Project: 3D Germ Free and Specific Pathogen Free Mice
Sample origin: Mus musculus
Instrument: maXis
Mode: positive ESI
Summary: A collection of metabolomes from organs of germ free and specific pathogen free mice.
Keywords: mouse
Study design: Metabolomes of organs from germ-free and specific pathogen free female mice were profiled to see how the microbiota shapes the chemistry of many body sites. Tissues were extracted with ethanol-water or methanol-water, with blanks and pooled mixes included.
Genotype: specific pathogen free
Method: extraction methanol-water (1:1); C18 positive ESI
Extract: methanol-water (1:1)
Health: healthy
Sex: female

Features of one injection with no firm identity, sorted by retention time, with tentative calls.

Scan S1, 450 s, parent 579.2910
(301.141,100%) (C16H22NaO4+)
(302.144,35%)
(184.075,13%)
(487.277,7%)
(125.140,7%)
(140.111,6%)
(317.233,6%) (C17H33O5+)
(215.126,6%) (C9H20NaO4+)
(127.044,6%)
(195.138,6%) (C12H19O2+)
(192.129,6%)
(122.997,6%)
(245.072,6%)
(197.067,5%)
(292.165,5%)
(184.211,5%)
(219.068,5%)
(538.123,5%)
(201.111,5%) (C10H17O4+)
(366.947,5%)
(487.181,5%)
(321.246,5%)
(439.336,5%)
(358.840,5%)
(541.221,5%)
(82.047,5%)
(355.144,5%)
(391.226,5%)
(405.220,5%) (C30H29O+)
(452.210,4%)
(82.881,4%)
(303.140,4%)
(183.828,4%)
(260.022,4%)
(324.307,4%)
(577.363,4%)
Result: Tentative composition C32H44NaO8+. Confidence 0.57.

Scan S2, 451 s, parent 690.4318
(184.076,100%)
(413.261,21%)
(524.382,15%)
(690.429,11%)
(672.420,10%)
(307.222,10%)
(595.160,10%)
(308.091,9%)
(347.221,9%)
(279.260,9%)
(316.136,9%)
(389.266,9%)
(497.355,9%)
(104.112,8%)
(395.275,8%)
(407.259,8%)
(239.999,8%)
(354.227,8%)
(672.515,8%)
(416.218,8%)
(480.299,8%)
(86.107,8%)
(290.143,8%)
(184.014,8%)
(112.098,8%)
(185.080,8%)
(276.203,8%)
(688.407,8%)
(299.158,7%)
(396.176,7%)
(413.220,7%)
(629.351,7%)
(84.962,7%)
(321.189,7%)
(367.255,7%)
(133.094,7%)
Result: Mass differences fit H2O to 672.420. Formula candidates: C37H60N3O9+ (79% of fragment height).

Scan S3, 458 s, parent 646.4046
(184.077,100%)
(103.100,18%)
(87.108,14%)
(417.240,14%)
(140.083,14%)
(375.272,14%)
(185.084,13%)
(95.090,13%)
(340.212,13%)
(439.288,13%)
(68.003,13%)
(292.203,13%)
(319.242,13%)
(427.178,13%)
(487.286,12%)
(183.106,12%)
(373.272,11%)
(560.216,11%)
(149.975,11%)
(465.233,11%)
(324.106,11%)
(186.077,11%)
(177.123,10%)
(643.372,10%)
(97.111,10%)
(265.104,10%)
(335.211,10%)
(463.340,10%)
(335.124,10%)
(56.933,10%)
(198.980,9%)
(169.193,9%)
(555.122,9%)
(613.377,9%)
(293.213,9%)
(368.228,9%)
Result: Tentative composition C33H61NO9P+. This scan alone may not settle the call.

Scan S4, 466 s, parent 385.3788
(324.324,100%) (C21H42NO+)
(325.330,24%)
(327.072,9%)
(181.057,8%)
(316.097,7%)
(211.073,7%)
(283.077,7%)
(287.287,7%)
(163.154,6%)
(175.150,6%)
(226.138,6%)
(151.148,5%) (C11H19+)
(100.870,5%)
(193.006,5%)
(58.936,5%)
(171.081,5%)
(111.048,5%)
(161.104,5%)
(326.331,5%)
(383.223,5%)
(95.091,4%)
(302.949,4%)
(165.097,4%)
(324.282,4%)
(333.296,4%)
(135.048,4%)
(325.009,4%)
(159.878,4%)
(187.120,3%)
(327.306,3%)
(269.182,3%)
(385.378,3%) (C23H49N2O2+ (precursor))
(327.155,3%)
(383.181,3%)
(326.128,3%)
Result: Tentative composition C23H49N2O2+. This scan alone may not settle the call. Confidence 0.79.
Possible structures for C23H48N2O2 [M+H]+ (probability): N,N-dimethyl-3-(octadecanoylamino)propan-1-amine oxide, CCCCCCCCCCCCCCCCCC(=O)NCCC[N+](C)(C)[O-], p=0.13; none of these, p=0.87

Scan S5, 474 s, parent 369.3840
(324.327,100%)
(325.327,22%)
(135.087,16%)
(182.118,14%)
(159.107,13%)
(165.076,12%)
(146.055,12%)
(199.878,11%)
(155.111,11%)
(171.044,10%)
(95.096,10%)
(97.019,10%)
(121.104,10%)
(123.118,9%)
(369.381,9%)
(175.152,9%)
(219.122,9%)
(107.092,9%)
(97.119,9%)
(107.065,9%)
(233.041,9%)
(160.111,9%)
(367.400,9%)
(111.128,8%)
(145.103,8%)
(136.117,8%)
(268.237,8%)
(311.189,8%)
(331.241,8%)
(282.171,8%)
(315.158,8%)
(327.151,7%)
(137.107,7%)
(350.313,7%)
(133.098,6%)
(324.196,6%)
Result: Tentative composition C23H49N2O+.

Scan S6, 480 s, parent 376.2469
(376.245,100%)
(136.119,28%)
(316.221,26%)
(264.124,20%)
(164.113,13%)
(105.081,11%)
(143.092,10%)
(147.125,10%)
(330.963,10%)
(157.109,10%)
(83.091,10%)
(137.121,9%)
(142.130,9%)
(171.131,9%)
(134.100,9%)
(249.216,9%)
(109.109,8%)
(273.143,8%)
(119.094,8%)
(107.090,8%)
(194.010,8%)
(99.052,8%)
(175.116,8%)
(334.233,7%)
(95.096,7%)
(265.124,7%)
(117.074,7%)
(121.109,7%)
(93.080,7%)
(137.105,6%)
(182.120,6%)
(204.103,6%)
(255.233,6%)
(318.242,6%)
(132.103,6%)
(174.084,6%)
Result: Fragments with one fitting formula: 147.125 C5H15N4O+, 143.092 C5H11N4O+, 132.103 C6H14NO2+.

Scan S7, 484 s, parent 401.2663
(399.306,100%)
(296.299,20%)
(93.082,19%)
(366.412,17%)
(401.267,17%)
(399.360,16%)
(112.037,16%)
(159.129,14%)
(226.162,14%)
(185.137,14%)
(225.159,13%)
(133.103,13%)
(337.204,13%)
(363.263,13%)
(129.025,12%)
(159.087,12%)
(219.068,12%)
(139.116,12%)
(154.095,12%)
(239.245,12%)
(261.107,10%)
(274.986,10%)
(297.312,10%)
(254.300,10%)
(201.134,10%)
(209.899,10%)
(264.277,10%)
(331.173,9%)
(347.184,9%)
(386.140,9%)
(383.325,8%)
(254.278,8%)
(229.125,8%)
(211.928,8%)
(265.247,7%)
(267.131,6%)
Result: Tentative composition C23H38NaO4+. Another ion of the same compound would help confirm this. Some main peaks are unassigned, so the spectrum may be mixed.

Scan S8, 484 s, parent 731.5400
(377.265,100%) (C21H38NaO4+)
(378.272,33%)
(184.075,25%)
(376.243,15%)
(379.275,9%)
(230.774,7%)
(243.141,7%)
(335.215,7%)
(534.348,7%)
(374.225,6%)
(375.254,6%) (C23H35O4+)
(371.259,6%) (C24H35O3+)
(402.257,6%)
(506.440,6%)
(376.317,6%)
(379.199,6%)
(671.382,6%)
(341.217,6%) (C15H33O8+)
(443.247,6%)
(232.847,6%)
(355.047,6%)
(375.226,6%)
(379.323,6%) (C24H43O3+)
(327.033,6%)
(431.379,6%)
(670.407,5%)
(229.089,5%)
(311.250,5%)
(313.273,5%) (C19H37O3+)
(442.088,5%)
(605.374,5%)
(377.358,5%)
(213.018,5%)
(365.696,5%)
(375.765,5%)
(125.009,5%) (C2H5O6+)
Result: Tentative composition C42H76NaO8+. This scan alone may not settle the call. Confidence 0.89.

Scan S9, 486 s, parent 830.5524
(184.076,100%) (C12H10NO+)
(830.548,33%) (C44H81NO11P+ (precursor))
(355.283,15%) (C21H39O4+)
(140.076,10%)
(814.567,9%)
(812.540,9%) (C44H79NO10P+)
(569.220,8%)
(194.057,8%) (C6H13NO4P+)
(203.092,7%) (C9H15O5+)
(440.205,7%)
(462.289,7%)
(192.145,7%)
(445.312,7%) (C31H41O2+)
(674.512,7%) (C37H73NO7P+)
(377.268,7%) (C23H37O4+)
(455.293,6%)
(441.286,6%) (C24H41O7+)
(456.303,6%)
(475.329,6%)
(257.037,6%)
(526.278,6%) (C23H45NO10P+)
(185.078,6%)
(218.163,6%)
(409.196,6%)
(169.203,6%)
(204.088,6%) (C8H14NO5+)
(246.107,6%)
(653.318,6%)
(487.594,6%)
(798.108,6%)
(389.200,5%)
(467.345,5%)
(158.133,5%)
(321.197,5%)
(453.280,5%) (C32H37O2+)
(88.997,5%)
Result: Tentative composition C44H81NO11P+. This scan alone may not settle the call. Confidence 0.88.

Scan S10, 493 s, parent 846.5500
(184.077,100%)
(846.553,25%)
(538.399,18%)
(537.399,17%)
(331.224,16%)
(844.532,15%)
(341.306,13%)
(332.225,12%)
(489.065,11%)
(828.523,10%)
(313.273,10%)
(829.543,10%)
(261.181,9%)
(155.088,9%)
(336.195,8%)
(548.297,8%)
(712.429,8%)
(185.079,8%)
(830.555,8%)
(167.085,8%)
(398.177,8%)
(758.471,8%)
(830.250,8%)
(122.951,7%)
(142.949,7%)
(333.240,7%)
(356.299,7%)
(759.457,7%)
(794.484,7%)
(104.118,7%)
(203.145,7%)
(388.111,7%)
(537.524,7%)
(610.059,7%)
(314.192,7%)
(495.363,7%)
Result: Tentative composition C44H81NO12P+.

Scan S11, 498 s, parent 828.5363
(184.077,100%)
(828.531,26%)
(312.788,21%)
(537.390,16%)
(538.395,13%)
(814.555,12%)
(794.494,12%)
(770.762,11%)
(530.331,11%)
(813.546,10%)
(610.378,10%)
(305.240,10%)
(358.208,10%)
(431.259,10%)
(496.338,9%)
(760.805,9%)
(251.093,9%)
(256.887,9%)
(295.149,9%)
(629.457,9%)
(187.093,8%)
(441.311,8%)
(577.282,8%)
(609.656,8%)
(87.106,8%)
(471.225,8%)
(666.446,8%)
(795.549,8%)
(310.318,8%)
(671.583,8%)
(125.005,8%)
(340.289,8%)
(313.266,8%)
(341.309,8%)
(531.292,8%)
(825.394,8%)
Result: Tentative composition C44H79NO11P+.

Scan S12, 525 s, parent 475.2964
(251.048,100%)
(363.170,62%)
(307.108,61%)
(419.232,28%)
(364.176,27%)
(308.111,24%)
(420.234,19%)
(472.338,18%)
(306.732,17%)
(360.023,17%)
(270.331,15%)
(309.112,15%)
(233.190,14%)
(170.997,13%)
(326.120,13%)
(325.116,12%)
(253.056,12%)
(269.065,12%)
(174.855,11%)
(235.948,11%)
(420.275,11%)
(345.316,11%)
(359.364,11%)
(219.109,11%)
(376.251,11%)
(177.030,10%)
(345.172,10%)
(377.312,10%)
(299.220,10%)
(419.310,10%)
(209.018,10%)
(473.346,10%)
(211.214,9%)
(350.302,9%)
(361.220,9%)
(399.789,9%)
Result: Ion C28H44O4P+, likely [M+H]+ of C28H43O4P; structure open.

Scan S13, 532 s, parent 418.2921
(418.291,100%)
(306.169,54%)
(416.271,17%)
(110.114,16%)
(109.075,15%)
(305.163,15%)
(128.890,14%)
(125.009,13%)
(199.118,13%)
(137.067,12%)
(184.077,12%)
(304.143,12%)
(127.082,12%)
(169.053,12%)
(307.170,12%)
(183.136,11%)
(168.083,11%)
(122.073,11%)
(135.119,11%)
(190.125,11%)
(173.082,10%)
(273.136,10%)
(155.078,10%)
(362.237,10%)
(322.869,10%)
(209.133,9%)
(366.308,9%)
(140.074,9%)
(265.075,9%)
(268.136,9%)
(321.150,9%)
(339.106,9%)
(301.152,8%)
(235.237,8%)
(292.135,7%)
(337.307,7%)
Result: Fragments with one fitting formula: 109.075 C6H9N2+.

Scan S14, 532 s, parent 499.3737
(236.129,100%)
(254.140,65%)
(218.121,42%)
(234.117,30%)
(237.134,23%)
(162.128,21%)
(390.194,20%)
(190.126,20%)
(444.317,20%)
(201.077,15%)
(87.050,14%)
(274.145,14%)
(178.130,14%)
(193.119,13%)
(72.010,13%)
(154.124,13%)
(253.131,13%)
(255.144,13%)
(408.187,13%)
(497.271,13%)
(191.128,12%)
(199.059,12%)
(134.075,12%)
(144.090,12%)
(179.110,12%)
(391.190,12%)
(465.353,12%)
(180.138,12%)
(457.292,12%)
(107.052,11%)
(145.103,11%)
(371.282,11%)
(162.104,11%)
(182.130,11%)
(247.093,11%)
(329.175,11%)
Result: Ion formula C27H51N2O6+; adduct and structure open. Another ion of the same compound would help confirm this.

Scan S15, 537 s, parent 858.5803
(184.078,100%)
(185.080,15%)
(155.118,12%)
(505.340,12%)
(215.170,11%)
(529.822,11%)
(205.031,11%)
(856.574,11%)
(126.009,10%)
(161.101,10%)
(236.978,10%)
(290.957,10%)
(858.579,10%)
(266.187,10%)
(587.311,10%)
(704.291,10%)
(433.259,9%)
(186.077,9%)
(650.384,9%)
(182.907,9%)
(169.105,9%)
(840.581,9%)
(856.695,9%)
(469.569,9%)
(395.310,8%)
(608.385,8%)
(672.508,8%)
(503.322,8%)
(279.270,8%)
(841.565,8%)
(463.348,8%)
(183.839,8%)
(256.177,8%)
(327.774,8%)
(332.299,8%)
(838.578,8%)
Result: Tentative composition C46H85NO11P+. This scan alone may not settle the call. Some main peaks are unassigned, so the spectrum may be mixed.
